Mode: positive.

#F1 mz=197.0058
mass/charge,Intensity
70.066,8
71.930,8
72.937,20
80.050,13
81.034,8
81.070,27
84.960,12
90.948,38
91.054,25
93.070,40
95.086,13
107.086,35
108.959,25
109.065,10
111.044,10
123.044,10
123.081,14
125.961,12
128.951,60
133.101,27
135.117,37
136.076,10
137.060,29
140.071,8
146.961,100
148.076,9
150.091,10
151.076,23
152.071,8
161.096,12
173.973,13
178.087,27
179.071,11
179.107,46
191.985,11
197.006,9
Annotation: Ion formula probably C6H6NaO6+. Much of the strong signal is not assigned to this ion. Retention 39 s.

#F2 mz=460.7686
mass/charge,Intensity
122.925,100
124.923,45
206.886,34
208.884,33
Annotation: Likely inorganic or metal-containing ion. Estimated probability 0.80. Retention 60 s.

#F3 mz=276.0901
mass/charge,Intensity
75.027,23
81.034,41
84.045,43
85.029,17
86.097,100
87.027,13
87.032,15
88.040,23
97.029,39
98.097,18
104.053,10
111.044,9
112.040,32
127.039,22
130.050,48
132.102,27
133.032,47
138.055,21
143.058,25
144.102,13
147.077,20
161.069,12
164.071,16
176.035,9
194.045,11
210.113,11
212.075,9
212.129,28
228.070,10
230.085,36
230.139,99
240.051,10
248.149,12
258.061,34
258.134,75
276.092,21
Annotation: Losses from the precursor: CH2O2 to 230.085. Low-mass fragments fit 144.102 C7H14NO2+, 138.055 C7H8NO2+, 132.102 C6H14NO2+, 130.050 C5H8NO3+, 127.039 C6H7O3+, 112.040 C5H6NO2+, 111.044 C6H7O2+, 98.097 C6H12N+, 97.029 C5H5O2+, 88.040 C3H6NO2+, 86.097 C5H12N+, 85.029 C4H5O2+, 84.045 C4H6NO+, 81.034 C5H5O+. Often a marker: 86.097 (leucine or isoleucine immonium), 84.045 (glutamate or glutamine fragment); isomers are possible. Retention 104 s.

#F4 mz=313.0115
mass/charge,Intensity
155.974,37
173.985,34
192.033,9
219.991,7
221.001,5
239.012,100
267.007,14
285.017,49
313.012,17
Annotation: Losses from the precursor: CO to 285.017, CH2O2 to 267.007, C2H2O3 to 239.012. Tentative formulas, best first: C11H9N2O7S+ (82% of fragment height). Retention 177 s.

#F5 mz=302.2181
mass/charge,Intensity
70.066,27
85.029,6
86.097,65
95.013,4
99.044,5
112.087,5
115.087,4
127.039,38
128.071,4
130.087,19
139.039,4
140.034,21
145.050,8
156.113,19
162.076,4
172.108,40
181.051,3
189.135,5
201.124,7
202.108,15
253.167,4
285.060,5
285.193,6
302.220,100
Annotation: C13H28N5O3+; most likely C13H27N5O3 as [M+H]+. No structure assigned. Estimated probability 0.75. Retention 221 s.
Annotated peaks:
- m/z 70.066 C4H8N+
- m/z 85.029 C4H5O2+
- m/z 86.097 C5H12N+
- m/z 95.013 C5H3O2+
- m/z 99.044 C5H7O2+
- m/z 112.087 C5H10N3+
- m/z 115.087 C5H11N2O+
- m/z 127.039 C6H7O3+
- m/z 128.071 C6H10NO2+
- m/z 130.087 C6H12NO2+
- m/z 139.039 C7H7O3+
- m/z 140.034 C6H6NO3+
- m/z 156.113 C7H14N3O+
- m/z 172.108 C7H14N3O2+
- m/z 189.135 C7H17N4O2+
- m/z 201.124 C9H17N2O3+
- m/z 253.167 C12H21N4O2+ (CH7NO lost)
- m/z 285.193 C13H25N4O3+ (NH3 lost)
- m/z 302.220 C13H28N5O3+ (precursor)

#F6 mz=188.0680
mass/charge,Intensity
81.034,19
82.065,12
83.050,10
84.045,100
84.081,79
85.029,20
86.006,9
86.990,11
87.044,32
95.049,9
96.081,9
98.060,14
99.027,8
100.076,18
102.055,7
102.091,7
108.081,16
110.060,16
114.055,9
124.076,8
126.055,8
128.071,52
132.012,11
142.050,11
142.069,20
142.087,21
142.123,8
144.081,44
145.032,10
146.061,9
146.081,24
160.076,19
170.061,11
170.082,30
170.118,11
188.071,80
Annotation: Low-mass fragments fit 142.050 C6H8NO3+, 126.055 C6H8NO2+, 114.055 C5H8NO2+, 110.060 C6H8NO+, 108.081 C7H10N+, 102.055 C4H8NO2+, 98.060 C5H8NO+, 96.081 C6H10N+, 87.044 C4H7O2+, 85.029 C4H5O2+, 84.081 C5H10N+, 84.045 C4H6NO+, 83.050 C5H7O+, 82.065 C5H8N+, 81.034 C5H5O+. Often a marker: 84.081 (lysine or pipecolate immonium), 84.045 (glutamate or glutamine fragment); isomers are possible. Retention 230 s.

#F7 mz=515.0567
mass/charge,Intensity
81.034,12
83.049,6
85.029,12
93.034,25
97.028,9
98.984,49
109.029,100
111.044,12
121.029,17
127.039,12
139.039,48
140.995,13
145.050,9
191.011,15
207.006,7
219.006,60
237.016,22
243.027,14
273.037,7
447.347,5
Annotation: Ion formula probably C13H25O17P2+. This ion alone may not settle the call. Estimated probability 0.65. Retention 257 s.
Annotated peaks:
- m/z 81.034 C5H5O+
- m/z 83.049 C5H7O+
- m/z 85.029 C4H5O2+
- m/z 93.034 C6H5O+
- m/z 97.028 C5H5O2+
- m/z 98.984 H4O4P+
- m/z 109.029 C6H5O2+
- m/z 111.044 C6H7O2+
- m/z 121.029 C7H5O2+
- m/z 127.039 C6H7O3+
- m/z 139.039 C7H7O3+
- m/z 140.995 C2H6O5P+
- m/z 145.050 C6H9O4+
- m/z 191.011 C6H8O5P+
- m/z 207.006 C6H8O6P+
- m/z 219.006 C7H8O6P+
- m/z 237.016 C7H10O7P+
- m/z 243.027 C6H12O8P+
- m/z 273.037 C7H14O9P+

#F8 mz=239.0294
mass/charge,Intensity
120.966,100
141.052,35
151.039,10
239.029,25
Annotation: C5H13NaO7P+; most likely C5H13O7P as [M+Na]+. No structure assigned. Much of the strong signal is not assigned to this ion. Retention 268 s.

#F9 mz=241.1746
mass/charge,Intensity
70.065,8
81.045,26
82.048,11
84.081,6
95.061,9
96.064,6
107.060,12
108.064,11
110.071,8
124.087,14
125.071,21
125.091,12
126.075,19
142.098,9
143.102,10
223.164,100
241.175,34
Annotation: Ion formula C12H22N3O2+; adduct and structure open. What was isolated is the M+1 isotope of that ion. Retention 439 s.

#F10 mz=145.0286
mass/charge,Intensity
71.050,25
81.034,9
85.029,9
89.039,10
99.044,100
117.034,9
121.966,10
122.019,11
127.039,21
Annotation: Ion formula probably C9H5O2+. May be an in-source fragment. Much of the strong signal is not assigned to this ion. Retention 460 s.

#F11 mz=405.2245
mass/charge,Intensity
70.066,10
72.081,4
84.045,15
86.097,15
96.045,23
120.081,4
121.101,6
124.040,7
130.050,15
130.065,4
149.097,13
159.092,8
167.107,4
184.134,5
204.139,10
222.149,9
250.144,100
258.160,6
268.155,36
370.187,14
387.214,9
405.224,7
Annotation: Losses from the precursor: H2O + NH3 to 370.187. Low-mass fragments fit 159.092 C10H11N2+, 149.097 C10H13O+, 130.050 C5H8NO3+, 124.040 C6H6NO2+, 121.101 C9H13+, 96.045 C5H6NO+, 86.097 C5H12N+, 84.045 C4H6NO+, 70.066 C4H8N+. Often a marker: 84.045 (glutamate or glutamine fragment); isomers are possible. Tentative formulas, best first: C19H29N6O4+ (100% of fragment height). Retention 476 s.

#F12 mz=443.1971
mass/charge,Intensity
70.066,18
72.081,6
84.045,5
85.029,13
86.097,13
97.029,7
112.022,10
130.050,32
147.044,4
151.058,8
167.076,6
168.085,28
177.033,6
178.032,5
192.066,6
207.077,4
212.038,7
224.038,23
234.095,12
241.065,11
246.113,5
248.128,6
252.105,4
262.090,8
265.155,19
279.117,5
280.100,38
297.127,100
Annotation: Low-mass fragments fit 130.050 C5H8NO3+, 97.029 C5H5O2+, 86.097 C5H12N+, 85.029 C4H5O2+, 84.045 C4H6NO+, 72.081 C4H10N+, 70.066 C4H8N+. Often a marker: 70.066 (proline immonium); isomers are possible. Retention 495 s.

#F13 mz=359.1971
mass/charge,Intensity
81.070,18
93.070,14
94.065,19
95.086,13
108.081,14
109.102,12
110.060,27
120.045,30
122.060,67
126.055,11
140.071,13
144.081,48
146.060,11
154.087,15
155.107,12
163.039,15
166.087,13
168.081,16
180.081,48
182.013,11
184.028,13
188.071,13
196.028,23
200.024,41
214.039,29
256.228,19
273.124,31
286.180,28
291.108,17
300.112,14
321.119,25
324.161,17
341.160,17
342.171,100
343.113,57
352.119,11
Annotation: Ion formula probably C20H27N2O4+. Estimated probability 0.84. Retention 536 s.
Annotated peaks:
- m/z 81.070 C6H9+
- m/z 93.070 C7H9+
- m/z 94.065 C6H8N+
- m/z 95.086 C7H11+
- m/z 108.081 C7H10N+
- m/z 109.102 C8H13+
- m/z 110.060 C6H8NO+
- m/z 120.045 C7H6NO+
- m/z 122.060 C7H8NO+
- m/z 126.055 C6H8NO2+
- m/z 140.071 C7H10NO2+
- m/z 144.081 C10H10N+
- m/z 146.060 C9H8NO+
- m/z 154.087 C8H12NO2+
- m/z 155.107 C9H15O2+
- m/z 163.039 C9H7O3+
- m/z 166.087 C9H12NO2+
- m/z 168.081 C12H10N+
- m/z 180.081 C13H10N+
- m/z 188.071 C11H10NO2+
- m/z 214.039 C11H6N2O3+•
- m/z 273.124 C15H17N2O3+ (C5H10O lost)
- m/z 286.180 C18H24NO2+ (C2H3NO2 lost)
- m/z 324.161 C20H22NO3+ (H2O + NH3 lost)
- m/z 342.171 C20H24NO4+ (NH3 lost)

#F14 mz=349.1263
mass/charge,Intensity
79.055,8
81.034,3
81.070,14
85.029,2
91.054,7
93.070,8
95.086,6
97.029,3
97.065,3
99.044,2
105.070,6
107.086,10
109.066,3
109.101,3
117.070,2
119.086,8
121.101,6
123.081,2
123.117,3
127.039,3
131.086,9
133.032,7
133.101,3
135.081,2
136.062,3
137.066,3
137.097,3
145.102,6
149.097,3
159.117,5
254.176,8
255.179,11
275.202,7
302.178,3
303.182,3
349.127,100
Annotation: Low-mass fragments fit 159.117 C12H15+, 149.097 C10H13O+, 145.102 C11H13+, 137.097 C9H13O+, 136.062 C5H6N5+, 135.081 C9H11O+, 133.101 C10H13+, 131.086 C10H11+, 127.039 C6H7O3+, 123.117 C9H15+, 123.081 C8H11O+, 121.101 C9H13+, 119.086 C9H11+, 117.070 C9H9+, 109.101 C8H13+, 109.066 C7H9O+, 107.086 C8H11+, 105.070 C8H9+, 97.065 C6H9O+, 97.029 C5H5O2+, 95.086 C7H11+, 93.070 C7H9+, 91.054 C7H7+, 85.029 C4H5O2+, 81.070 C6H9+, 81.034 C5H5O+, 79.055 C6H7+. Often a marker: 136.062 (protonated adenine), 91.054 (benzyl or tropylium); isomers are possible. Retention 540 s.

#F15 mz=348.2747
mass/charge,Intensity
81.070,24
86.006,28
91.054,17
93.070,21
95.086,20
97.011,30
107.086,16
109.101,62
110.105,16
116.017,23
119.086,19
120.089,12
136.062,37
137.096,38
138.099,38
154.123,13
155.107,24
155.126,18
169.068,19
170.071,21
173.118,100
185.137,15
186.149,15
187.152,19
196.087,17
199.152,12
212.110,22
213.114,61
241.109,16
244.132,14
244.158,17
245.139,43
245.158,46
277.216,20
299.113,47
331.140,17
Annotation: Ion formula probably C18H38NO5+. Retention 595 s.

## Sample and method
Organism listed for the study: Solanum lycopersicum
Acquired on: Q Exactive
Method: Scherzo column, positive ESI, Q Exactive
Extract: methanol-water (1:1)
Project: Tomato Endophyte Positive Mode
